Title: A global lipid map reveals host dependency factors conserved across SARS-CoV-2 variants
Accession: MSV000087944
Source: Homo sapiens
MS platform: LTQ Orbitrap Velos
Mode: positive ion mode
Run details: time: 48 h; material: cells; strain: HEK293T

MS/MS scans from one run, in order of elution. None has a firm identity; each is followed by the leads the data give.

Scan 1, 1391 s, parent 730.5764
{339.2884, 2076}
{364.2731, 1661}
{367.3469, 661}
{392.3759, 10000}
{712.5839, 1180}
Ion formula C41H81NO7P+; adduct and structure open. This scan alone may not settle the call. Much of the strong signal is not assigned to this ion.

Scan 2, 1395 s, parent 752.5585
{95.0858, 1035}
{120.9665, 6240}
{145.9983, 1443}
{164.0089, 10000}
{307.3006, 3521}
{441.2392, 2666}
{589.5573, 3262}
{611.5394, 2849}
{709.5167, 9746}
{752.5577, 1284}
Ion C41H80NNaO7P+, likely [M+Na]+ of C41H80NO7P; structure open. This scan alone may not settle the call.
Peaks:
752.5577 = precursor
709.5167 = C39H75NaO7P+
611.5394 = C39H72NaO3+
589.5573 = C39H73O3+
441.2392 = C21H39NaO6P+
307.3006 = C21H39O+
164.0089 = C2H8NNaO4P+
145.9983 = C2H6NNaO3P+
95.0858 = C7H11+

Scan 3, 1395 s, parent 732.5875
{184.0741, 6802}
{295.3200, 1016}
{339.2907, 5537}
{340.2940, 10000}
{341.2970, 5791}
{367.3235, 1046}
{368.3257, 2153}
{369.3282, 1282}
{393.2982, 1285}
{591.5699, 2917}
Neutral losses: C2H8NO4P to 591.5699.

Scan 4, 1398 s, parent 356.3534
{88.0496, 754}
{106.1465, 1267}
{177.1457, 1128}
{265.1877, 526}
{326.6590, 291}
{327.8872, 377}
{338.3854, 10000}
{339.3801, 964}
Tentative composition C22H46NO2+. Much of the strong signal is not assigned to this ion.

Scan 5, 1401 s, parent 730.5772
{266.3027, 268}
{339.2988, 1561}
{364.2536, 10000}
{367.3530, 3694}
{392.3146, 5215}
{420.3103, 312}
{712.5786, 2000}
Ion formula C41H81NO7P+; adduct and structure open. This scan alone may not settle the call.

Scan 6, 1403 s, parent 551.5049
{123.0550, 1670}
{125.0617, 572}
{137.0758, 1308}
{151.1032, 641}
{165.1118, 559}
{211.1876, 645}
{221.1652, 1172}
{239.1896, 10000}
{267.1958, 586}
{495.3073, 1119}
Ion formula C35H67O4+; adduct and structure open. This scan alone may not settle the call.

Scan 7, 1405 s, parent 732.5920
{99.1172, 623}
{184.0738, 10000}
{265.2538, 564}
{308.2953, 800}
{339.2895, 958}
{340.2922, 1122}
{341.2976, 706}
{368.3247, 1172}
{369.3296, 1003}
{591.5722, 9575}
Tentative composition C41H83NO7P+. Likely class: Glycerophospholipids.
Peaks:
591.5722 = C39H75O3+
339.2895 = C21H39O3+
308.2953 = C20H38NO+
265.2538 = C18H33O+
184.0738 = C5H15NO4P+
99.1172 = C7H15+

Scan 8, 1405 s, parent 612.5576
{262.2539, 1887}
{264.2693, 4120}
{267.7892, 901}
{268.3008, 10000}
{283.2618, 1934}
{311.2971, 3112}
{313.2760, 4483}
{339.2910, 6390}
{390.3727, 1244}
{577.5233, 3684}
Ion formula C37H74NO5+; adduct and structure open. Likely class: Glycerolipids. This scan alone may not settle the call.
Peaks:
339.2910 = C21H39O3+
268.3008 = C18H38N+
264.2693 = C18H34N+
262.2539 = C18H32N+
